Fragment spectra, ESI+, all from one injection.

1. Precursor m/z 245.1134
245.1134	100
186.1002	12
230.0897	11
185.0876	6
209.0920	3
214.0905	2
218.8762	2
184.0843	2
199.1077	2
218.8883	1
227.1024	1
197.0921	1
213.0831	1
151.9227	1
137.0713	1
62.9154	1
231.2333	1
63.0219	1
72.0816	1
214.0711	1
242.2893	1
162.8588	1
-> [M+H]+ of C10H16N2O5, probably Palythine, COC1=C(NCC(=O)O)CC(O)(CO)CC1=N. Likely class: Carboxylic acids and derivatives. Confidence 0.73. RT = 48 s.
Annotated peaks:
m/z 245.1134 precursor
m/z 230.0897 C9H14N2O5+•
m/z 227.1024 C10H15N2O4+ loss of H2O
m/z 214.0711 C9H12NO5+ loss of CH5N
m/z 209.0920 C10H13N2O3+ loss of 2 H2O
m/z 199.1077 C9H15N2O3+ loss of CH2O2
m/z 197.0921 C9H13N2O3+ loss of CH4O2
m/z 184.0843 C8H12N2O3+•
m/z 137.0713 C7H9N2O+ loss of C3H8O4
m/z 72.0816 C4H10N+ loss of C6H7NO5
Possible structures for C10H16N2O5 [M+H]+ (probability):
Palythine, COC1=C(NCC(=O)O)CC(O)(CO)CC1=N 0.73
not listed 0.27

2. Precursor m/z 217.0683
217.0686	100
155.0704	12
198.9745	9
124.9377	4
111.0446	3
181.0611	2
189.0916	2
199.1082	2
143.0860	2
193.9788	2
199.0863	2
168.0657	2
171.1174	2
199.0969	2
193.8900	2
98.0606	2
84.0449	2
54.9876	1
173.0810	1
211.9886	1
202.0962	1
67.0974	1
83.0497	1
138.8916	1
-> Ion formula probably C7H14NaO6+. The call may need more than this one scan. RT = 49 s

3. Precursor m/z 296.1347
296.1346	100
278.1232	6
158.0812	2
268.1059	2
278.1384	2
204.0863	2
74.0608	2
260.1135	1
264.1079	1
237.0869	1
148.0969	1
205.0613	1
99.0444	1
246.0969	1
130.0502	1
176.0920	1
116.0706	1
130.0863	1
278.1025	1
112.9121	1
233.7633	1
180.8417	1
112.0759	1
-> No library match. Candidate ion formulas, none certain: C11H22NO8+ (score 0.45, explains 42%). Mass differences fit 2 H2O to 260.1135, C6H12O6 to 116.0706. Small ions: 158.0812 C7H12NO3+, 148.0969 C6H14NO3+, 130.0863 C6H12NO2+, 130.0502 C5H8NO3+, 116.0706 C5H10NO2+, 112.0759 C6H10NO+, 99.0444 C5H7O2+. RT = 54 s

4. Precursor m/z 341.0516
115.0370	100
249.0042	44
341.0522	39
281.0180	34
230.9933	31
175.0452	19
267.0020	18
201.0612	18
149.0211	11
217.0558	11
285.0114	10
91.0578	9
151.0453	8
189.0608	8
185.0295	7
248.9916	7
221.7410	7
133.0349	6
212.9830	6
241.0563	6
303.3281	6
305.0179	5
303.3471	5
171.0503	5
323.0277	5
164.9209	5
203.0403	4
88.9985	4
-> Ion formula probably C9H18NaO10S+. Confidence 0.53. RT = 54 s.
Annotated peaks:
m/z 341.0522 precursor
m/z 249.0042 C6H10NaO7S+ loss of C3H8O3
m/z 248.9916 C4H9O10S+ loss of C5H9Na
m/z 241.0563 C7H13O9+ loss of C2H5NaOS
m/z 217.0558 C5H13O9+ loss of C4H5NaOS
m/z 203.0403 C4H11O9+ loss of C5H7NaOS
m/z 201.0612 C5H13O8+ loss of C4H5NaO2S
m/z 185.0295 C4H9O8+ loss of C5H9NaO2S
m/z 171.0503 C4H11O7+ loss of C5H7NaO3S
m/z 115.0370 C3H8NaO3+
m/z 91.0578 C4H11S+

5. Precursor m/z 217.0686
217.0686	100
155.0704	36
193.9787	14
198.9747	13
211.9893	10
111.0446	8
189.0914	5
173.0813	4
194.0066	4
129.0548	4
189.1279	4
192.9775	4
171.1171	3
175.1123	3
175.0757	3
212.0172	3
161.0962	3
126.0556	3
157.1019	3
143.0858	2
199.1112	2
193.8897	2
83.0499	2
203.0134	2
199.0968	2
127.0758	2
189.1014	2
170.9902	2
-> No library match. No confident formula. Small ions: 157.1019 C12H13+, 143.0858 C11H11+, 126.0556 C6H8NO2+. RT = 55 s

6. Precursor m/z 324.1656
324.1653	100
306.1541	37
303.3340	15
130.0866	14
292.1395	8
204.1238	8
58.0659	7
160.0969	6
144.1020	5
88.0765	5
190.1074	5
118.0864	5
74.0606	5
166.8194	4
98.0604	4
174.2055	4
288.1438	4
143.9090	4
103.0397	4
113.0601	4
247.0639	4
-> Likely formula C13H25NO8 ([M+H]+, ion C13H26NO8+). This scan alone may not settle the call. Confidence 0.89. RT = 58 s.
Annotated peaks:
m/z 324.1653 precursor
m/z 292.1395 C12H22NO7+ loss of CH4O
m/z 204.1238 C9H18NO4+ loss of C4H8O4
m/z 190.1074 C8H16NO4+ loss of C5H10O4
m/z 160.0969 C7H14NO3+ loss of C6H12O5
m/z 144.1020 C7H14NO2+ loss of C6H12O6
m/z 130.0866 C6H12NO2+ loss of C7H14O6
m/z 118.0864 C5H12NO2+
m/z 113.0601 C6H9O2+
m/z 103.0397 C4H7O3+
m/z 98.0604 C5H8NO+
m/z 88.0765 C4H10NO+
m/z 74.0606 C3H8NO+
m/z 58.0659 C3H8N+

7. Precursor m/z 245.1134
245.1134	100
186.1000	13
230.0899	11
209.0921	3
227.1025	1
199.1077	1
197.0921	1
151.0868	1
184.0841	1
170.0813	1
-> [M+H]+ of C10H16N2O5, probably Palythine, COC1=C(NCC(=O)O)CC(O)(CO)CC1=N. Likely class: Carboxylic acids and derivatives. Confidence 0.79. RT = 60 s.
Annotated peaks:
m/z 245.1134 precursor
m/z 230.0899 C9H14N2O5+•
m/z 227.1025 C10H15N2O4+ loss of H2O
m/z 209.0921 C10H13N2O3+ loss of 2 H2O
m/z 199.1077 C9H15N2O3+ loss of CH2O2
m/z 197.0921 C9H13N2O3+ loss of CH4O2
m/z 170.0813 C8H12NO3+ (piece *C1=C(OC)C(=N)CC(O)(CO)C1)
m/z 151.0868 C8H11N2O+ loss of C2H6O4
Possible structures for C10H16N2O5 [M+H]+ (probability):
Palythine, COC1=C(NCC(=O)O)CC(O)(CO)CC1=N 0.79
not listed 0.21

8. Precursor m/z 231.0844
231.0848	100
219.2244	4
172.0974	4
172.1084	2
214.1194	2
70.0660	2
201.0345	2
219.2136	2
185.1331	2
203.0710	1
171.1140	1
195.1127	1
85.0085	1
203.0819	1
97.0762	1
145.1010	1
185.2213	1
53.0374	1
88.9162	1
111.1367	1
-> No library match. No confident formula. Small ions: 97.0762 C5H9N2+. RT = 63 s

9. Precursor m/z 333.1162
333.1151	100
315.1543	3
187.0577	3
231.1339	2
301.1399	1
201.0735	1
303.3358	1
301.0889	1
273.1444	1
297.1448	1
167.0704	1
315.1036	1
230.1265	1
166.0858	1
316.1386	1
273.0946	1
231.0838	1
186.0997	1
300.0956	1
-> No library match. No confident formula. Mass differences fit C5H8O4 to 201.0735, C6H10O4 to 187.0577. RT = 64 s

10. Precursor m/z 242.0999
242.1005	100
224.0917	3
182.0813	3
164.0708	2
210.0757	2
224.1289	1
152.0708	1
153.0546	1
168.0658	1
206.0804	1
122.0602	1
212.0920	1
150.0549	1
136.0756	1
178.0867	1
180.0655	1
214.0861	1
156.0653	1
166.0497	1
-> Ion formula probably C9H17NNaO5+. Confidence 0.70. RT = 65 s.
Annotated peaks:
m/z 242.1005 precursor
m/z 182.0813 C9H12NO3+ loss of H5NaO2
m/z 168.0658 C8H10NO3+ loss of CH7NaO2
m/z 164.0708 C9H10NO2+ loss of H7NaO3
m/z 156.0653 C7H10NO3+ loss of C2H7NaO2
m/z 153.0546 C8H9O3+ loss of CH8NNaO2
m/z 152.0708 C8H10NO2+ loss of CH7NaO3
m/z 150.0549 C8H8NO2+ loss of CH9NaO3
m/z 136.0756 C8H10NO+ loss of CH7NaO4
m/z 122.0602 C7H8NO+ loss of C2H9NaO4
Possible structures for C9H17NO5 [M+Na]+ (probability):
CC(=O)OC(C)C(NCC(C)O)C(=O)O 0.14
not listed 0.86

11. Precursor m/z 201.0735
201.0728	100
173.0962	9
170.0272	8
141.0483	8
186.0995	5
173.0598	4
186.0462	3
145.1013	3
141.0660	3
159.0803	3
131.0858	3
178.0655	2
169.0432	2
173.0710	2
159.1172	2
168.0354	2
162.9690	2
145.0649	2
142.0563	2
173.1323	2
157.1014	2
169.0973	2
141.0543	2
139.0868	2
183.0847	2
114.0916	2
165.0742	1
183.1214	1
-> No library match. No confident formula. Small ions: 141.0660 C6H9N2O2+. RT = 73 s

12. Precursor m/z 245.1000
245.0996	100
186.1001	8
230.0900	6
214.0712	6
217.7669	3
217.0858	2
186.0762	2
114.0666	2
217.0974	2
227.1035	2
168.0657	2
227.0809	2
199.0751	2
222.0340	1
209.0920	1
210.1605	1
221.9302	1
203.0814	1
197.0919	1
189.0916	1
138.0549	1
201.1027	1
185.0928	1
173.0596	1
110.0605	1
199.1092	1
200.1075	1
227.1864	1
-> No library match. No confident formula. Small ions: 168.0657 C8H10NO3+, 138.0549 C7H8NO2+, 114.0666 C4H8N3O+, 110.0605 C6H8NO+. RT = 78 s

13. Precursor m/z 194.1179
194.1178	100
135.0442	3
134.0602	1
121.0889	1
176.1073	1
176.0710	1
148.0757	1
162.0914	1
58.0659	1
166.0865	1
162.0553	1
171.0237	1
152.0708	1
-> Ion formula probably C11H16NO2+. Confidence 0.77. RT = 79 s.
Annotated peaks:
m/z 194.1178 precursor
m/z 176.1073 C11H14NO+ loss of H2O
m/z 166.0865 C9H12NO2+ loss of C2H4
m/z 162.0914 C10H12NO+ loss of CH4O
m/z 152.0708 C8H10NO2+ loss of C3H6
m/z 148.0757 C9H10NO+ loss of C2H6O
m/z 135.0442 C8H7O2+ loss of C3H9N
m/z 134.0602 C8H8NO+ loss of C3H8O
m/z 121.0889 C8H11N+•
m/z 58.0659 C3H8N+ loss of C8H8O2

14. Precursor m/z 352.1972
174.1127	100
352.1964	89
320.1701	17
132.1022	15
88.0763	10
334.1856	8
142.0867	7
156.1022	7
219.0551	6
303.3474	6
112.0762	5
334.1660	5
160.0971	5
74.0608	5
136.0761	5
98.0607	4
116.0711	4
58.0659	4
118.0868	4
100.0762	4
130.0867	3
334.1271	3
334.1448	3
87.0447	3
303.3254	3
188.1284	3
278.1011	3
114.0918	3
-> Likely formula C15H29NO8 ([M+H]+, ion C15H30NO8+). Confidence 0.77. RT = 80 s.
Annotated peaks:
m/z 352.1964 precursor
m/z 174.1127 C8H16NO3+ loss of C7H14O5
m/z 160.0971 C7H14NO3+ loss of C8H16O5
m/z 156.1022 C8H14NO2+ loss of C7H16O6
m/z 142.0867 C7H12NO2+
m/z 136.0761 C8H10NO+
m/z 132.1022 C6H14NO2+
m/z 116.0711 C5H10NO2+
m/z 112.0762 C6H10NO+
m/z 98.0607 C5H8NO+
m/z 88.0763 C4H10NO+
m/z 74.0608 C3H8NO+
m/z 58.0659 C3H8N+

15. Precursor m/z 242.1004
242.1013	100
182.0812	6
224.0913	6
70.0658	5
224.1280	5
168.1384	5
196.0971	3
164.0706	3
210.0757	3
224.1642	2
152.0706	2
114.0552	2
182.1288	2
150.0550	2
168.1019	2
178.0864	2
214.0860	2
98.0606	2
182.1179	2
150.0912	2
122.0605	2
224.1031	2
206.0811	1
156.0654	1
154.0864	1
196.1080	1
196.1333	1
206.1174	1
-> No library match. No confident formula. Mass differences fit H2O to 224.0913, CH4O to 210.0757. Small ions: 152.0706 C8H10NO2+, 150.0550 C8H8NO2+, 114.0552 C5H8NO2+, 98.0606 C5H8NO+. RT = 81 s

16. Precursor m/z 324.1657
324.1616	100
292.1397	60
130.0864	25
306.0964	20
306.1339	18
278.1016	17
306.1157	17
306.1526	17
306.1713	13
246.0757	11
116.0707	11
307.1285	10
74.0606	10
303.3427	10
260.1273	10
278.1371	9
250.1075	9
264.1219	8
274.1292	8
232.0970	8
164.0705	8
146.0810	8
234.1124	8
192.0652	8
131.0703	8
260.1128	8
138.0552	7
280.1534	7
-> Ion formula probably C13H26NO8+. This scan alone may not settle the call. Confidence 0.77. RT = 84 s.
Annotated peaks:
m/z 292.1397 C12H22NO7+ loss of CH4O
m/z 274.1292 C12H20NO6+ loss of CH6O2
m/z 260.1128 C11H18NO6+ loss of C2H8O2
m/z 234.1124 C13H16NO3+ loss of H10O5
m/z 192.0652 C10H10NO3+ loss of C3H16O5
m/z 164.0705 C9H10NO2+ loss of C4H16O6
m/z 146.0810 C6H12NO3+ loss of C7H14O5
m/z 138.0552 C7H8NO2+ loss of C6H18O6
m/z 131.0703 C6H11O3+ loss of C7H15NO5
m/z 130.0864 C6H12NO2+ loss of C7H14O6
m/z 116.0707 C5H10NO2+
m/z 74.0606 C3H8NO+

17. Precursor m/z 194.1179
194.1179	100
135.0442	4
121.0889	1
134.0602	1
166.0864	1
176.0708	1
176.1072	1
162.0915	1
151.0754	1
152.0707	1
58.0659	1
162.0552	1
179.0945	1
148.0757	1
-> Ion formula probably C11H16NO2+. Confidence 0.78. RT = 87 s.
Annotated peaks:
m/z 194.1179 precursor
m/z 179.0945 C10H13NO2+•
m/z 176.1072 C11H14NO+ loss of H2O
m/z 166.0864 C9H12NO2+ loss of C2H4
m/z 162.0915 C10H12NO+ loss of CH4O
m/z 152.0707 C8H10NO2+ loss of C3H6
m/z 151.0754 C9H11O2+ loss of C2H5N
m/z 148.0757 C9H10NO+ loss of C2H6O
m/z 135.0442 C8H7O2+ loss of C3H9N
m/z 134.0602 C8H8NO+ loss of C3H8O
m/z 121.0889 C8H11N+•
m/z 58.0659 C3H8N+ loss of C8H8O2

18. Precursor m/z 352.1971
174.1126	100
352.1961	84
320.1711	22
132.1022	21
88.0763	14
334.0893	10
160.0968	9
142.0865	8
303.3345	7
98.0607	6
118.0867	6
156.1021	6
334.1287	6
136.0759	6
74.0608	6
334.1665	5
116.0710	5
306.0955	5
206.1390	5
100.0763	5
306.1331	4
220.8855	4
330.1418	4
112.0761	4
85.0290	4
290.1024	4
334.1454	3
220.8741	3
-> Likely formula C15H29NO8 ([M+H]+, ion C15H30NO8+). Confidence 0.77. RT = 88 s.
Annotated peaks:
m/z 352.1961 precursor
m/z 320.1711 C14H26NO7+ loss of CH4O
m/z 206.1390 C9H20NO4+ loss of C6H10O4
m/z 174.1126 C8H16NO3+ loss of C7H14O5
m/z 160.0968 C7H14NO3+ loss of C8H16O5
m/z 156.1021 C8H14NO2+ loss of C7H16O6
m/z 142.0865 C7H12NO2+
m/z 136.0759 C8H10NO+
m/z 132.1022 C6H14NO2+
m/z 118.0867 C5H12NO2+
m/z 116.0710 C5H10NO2+
m/z 100.0763 C5H10NO+
m/z 98.0607 C5H8NO+
m/z 88.0763 C4H10NO+
m/z 74.0608 C3H8NO+

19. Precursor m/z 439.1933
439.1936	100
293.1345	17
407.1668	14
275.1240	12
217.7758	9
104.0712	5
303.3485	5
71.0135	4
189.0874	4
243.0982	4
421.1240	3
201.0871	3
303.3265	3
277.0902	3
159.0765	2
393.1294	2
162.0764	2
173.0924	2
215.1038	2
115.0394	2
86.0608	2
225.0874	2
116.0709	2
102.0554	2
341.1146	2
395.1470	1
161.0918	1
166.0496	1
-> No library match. No confident formula. Small ions: 173.0924 C7H13N2O3+, 162.0764 C6H12NO4+, 159.0765 C6H11N2O3+, 116.0709 C5H10NO2+, 115.0394 C5H7O3+, 104.0712 C4H10NO2+, 102.0554 C4H8NO2+. RT = 89 s

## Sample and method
Listed for the study as a whole: Synechococcus, environmental samples
Mass spectrometer: Orbitrap QExactive HF
Preparation in this study: Solid-phase extracted DOM and algal extracts, reversed-phase LC, Orbitrap Q Exactive HF, positive mode MS2.
Material: mixture of algal extract and marine DOM
Study: DOM Interlab-LCMS 2021 - lab15
MassIVE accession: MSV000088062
